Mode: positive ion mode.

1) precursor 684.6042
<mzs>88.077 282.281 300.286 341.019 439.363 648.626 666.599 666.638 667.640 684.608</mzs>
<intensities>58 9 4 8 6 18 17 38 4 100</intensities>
Losses from the precursor: HCl to 648.626. Small ions: 88.077 C4H10NO+. tR 511 s.

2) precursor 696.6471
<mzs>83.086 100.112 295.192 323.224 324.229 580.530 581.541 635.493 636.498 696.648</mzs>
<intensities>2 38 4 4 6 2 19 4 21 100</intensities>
Ion formula probably C43H86NO5+. tR 511 s.
Possible structures for C43H85NO5 [M+H]+ (probability): CC(C)CCC(COC(=O)CCCCCCCC(CCCCCCCC(=O)OCC(CCC(C)C)C(C)C)OCCCCN(C)C)C(C)C, p=12%; CCCCCCCCCCCCCCCCCC(=O)OCC(COCCN(CC)CC)OC(=O)CCCCCCCCCCCCCCC (in silico), p=4%; other, p=84%
Assigned peaks: 696.648 C43H86NO5+ precursor; 580.530 C36H70NO4+ loss of C7H16O; 324.229 C19H32O4+•; 323.224 C19H31O4+; 295.192 C17H27O4+; 100.112 C6H14N+; 83.086 C6H11+

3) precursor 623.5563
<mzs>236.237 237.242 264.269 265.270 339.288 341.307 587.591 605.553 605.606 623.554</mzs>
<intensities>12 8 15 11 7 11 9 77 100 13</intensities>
Ion formula C39H75O5+; adduct and structure open. Much of the strong signal is not assigned to this ion. tR 518 s.

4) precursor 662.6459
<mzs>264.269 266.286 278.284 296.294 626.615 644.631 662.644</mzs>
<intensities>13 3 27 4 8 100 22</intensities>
Tentatively the lipid Cer 43:2;O2 (C43H83NO3, [M+H]+). tR 524 s.
Assigned peaks: 662.644 C43H84NO3+ precursor; 644.631 C43H82NO2+ loss of H2O; 278.284 C19H36N+; 264.269 C18H34N+

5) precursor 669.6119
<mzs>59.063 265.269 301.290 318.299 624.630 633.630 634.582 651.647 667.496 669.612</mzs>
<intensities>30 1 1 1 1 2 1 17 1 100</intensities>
Ion formula C40H81N2O5+; adduct and structure open. Another ion of the same compound would help confirm this. tR 524 s.

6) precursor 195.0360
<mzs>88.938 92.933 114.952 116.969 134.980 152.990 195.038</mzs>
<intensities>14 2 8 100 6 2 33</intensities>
Likely inorganic or metal-containing ion. tR 525 s.

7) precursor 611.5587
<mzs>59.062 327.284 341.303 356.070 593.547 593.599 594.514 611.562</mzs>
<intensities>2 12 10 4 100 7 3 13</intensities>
Ion formula probably C38H75O5+. tR 526 s.
Assigned peaks: 611.562 C38H75O5+ precursor; 593.547 C38H73O4+ loss of H2O

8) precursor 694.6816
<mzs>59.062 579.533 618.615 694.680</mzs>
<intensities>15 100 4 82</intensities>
Likely inorganic or metal-containing ion. tR 526 s.

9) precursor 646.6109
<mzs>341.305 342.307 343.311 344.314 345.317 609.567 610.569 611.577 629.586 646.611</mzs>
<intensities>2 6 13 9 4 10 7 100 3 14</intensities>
Candidate ion formulas, none certain: C42H80NO3+, score 0.87. Under C42H80NO3+: peaks explained: 611.577 C42H75O2+, 344.314 C20H42NO3+. Losses from the precursor: H2O + NH3 to 611.577. tR 533 s.

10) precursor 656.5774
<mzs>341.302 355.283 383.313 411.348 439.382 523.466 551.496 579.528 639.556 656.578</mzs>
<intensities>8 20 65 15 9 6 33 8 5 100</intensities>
C39H78NO6+; most likely C39H74O6 as [M+NH4]+. No structure assigned. Class: Glycerolipids. A better scan would help confirm this. tR 533 s.
Assigned peaks: 656.578 C39H78NO6+ precursor; 639.556 C39H75O6+ loss of NH3; 411.348 C25H47O4+; 383.313 C23H43O4+; 355.283 C21H39O4+

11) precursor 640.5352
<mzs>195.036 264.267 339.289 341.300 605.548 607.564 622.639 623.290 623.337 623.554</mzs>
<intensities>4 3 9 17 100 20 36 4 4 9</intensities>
Likely inorganic or metal-containing ion. tR 537 s.

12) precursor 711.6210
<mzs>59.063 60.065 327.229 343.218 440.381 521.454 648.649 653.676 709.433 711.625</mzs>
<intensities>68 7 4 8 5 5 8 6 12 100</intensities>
Ion formula probably C42H83N2O6+. Another ion of the same compound would help confirm this. tR 549 s.

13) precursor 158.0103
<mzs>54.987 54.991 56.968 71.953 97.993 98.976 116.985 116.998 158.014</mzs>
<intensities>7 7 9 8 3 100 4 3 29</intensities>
Likely inorganic or metal-containing ion. tR 551 s.

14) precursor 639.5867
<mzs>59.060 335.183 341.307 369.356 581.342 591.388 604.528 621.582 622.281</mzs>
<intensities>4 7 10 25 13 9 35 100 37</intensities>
Ion formula probably C40H79O5+. tR 551 s.
Assigned peaks: 621.582 C40H77O4+ loss of H2O; 341.307 C21H41O3+

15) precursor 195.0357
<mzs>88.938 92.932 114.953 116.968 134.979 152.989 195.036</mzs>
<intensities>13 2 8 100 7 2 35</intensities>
Likely inorganic or metal-containing ion. tR 556 s.

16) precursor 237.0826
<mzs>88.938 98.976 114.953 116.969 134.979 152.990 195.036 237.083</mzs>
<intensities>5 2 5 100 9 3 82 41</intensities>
Probably not a sample metabolite as such: calcium adduct ion, CaC8H21O3S+. tR 556 s.

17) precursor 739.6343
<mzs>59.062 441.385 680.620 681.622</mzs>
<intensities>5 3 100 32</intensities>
Candidate ion formulas, none certain: C47H83N2O4+, score 0.09. tR 558 s.

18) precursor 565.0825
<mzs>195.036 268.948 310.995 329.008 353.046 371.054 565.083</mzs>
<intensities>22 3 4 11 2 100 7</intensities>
Candidate ion formulas, none certain: C27H22N2O8PS+, score 0.10. tR 559 s.

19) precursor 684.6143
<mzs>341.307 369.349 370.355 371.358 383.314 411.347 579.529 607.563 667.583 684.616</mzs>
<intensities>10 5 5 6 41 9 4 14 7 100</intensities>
Ion formula probably C41H82NO6+. Class: Glycerolipids. tR 560 s.
Assigned peaks: 684.616 C41H82NO6+ precursor; 667.583 C41H79O6+ loss of NH3; 607.563 C39H75O4+ loss of C2H7NO2; 411.347 C25H47O4+; 383.314 C23H43O4+

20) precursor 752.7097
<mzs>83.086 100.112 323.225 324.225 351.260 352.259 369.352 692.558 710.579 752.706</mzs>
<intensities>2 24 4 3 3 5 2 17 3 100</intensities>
Small ions: 100.112 C6H14N+, 83.086 C6H11+. tR 560 s.

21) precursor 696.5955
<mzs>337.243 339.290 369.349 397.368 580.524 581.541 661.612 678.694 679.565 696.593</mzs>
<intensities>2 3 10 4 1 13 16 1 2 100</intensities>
Ion formula probably C45H78NO4+. tR 561 s.

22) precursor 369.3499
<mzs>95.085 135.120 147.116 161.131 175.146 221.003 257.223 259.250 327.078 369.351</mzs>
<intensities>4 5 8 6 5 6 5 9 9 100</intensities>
Ion formula probably C27H45+. tR 571 s.

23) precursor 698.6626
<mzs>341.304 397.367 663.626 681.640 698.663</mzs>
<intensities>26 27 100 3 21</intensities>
Ion formula probably C43H88NO5+. tR 576 s.
Assigned peaks: 698.663 C43H88NO5+ precursor; 663.626 C43H83O4+ loss of H2O + NH3; 397.367 C25H49O3+; 341.304 C21H41O3+

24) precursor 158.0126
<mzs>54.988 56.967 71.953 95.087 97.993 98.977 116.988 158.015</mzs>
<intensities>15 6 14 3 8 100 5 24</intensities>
Likely inorganic or metal-containing ion. tR 579 s.

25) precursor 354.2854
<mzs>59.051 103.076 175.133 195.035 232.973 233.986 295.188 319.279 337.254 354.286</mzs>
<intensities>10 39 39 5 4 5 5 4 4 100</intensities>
C17H40NO6+; most likely C17H36O6 as [M+NH4]+. No structure assigned. A better scan would help confirm this. tR 579 s.
Possible structures for C17H36O6 [M+NH4]+ (probability): CCCCOCCOCCOCOCCOCCOCCCC, p=34%; other, p=66%
Assigned peaks: 354.286 C17H40NO6+ precursor; 175.133 C9H19O3+ loss of C8H21NO3; 103.076 C5H11O2+

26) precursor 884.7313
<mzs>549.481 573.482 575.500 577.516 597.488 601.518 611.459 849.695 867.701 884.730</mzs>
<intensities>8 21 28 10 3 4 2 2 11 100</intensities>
Ion formula probably C55H98NO7+. tR 580 s.
Assigned peaks: 884.730 C55H98NO7+ precursor; 849.695 C55H93O6+ loss of H2O + NH3; 601.518 C39H69O4+; 597.488 C39H65O4+; 577.516 C37H69O4+; 575.500 C37H67O4+

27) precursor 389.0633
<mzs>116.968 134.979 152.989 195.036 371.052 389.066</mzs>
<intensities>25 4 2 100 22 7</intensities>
Possibly a dimer of the ion at 195.036. Losses from the precursor: H2O to 371.052. tR 581 s.

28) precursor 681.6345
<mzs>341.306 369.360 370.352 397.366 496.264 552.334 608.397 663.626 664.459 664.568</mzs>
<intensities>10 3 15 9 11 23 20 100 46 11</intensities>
Ion formula probably C43H85O5+. tR 582 s.

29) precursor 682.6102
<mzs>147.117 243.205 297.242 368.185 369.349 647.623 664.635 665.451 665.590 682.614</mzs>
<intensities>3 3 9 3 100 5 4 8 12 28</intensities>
Ion formula probably C45H80NO3+. Another ion of the same compound would help confirm this. tR 584 s.

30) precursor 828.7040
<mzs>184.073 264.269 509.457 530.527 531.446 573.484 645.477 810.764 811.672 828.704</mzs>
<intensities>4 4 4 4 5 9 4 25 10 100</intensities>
Ion formula probably C52H94NO6+. tR 585 s.

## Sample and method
Source: Homo sapiens
This injection: material: fasted plasma; clinical group: bipolar disorder (type I); method: positive mode QTOF
Project: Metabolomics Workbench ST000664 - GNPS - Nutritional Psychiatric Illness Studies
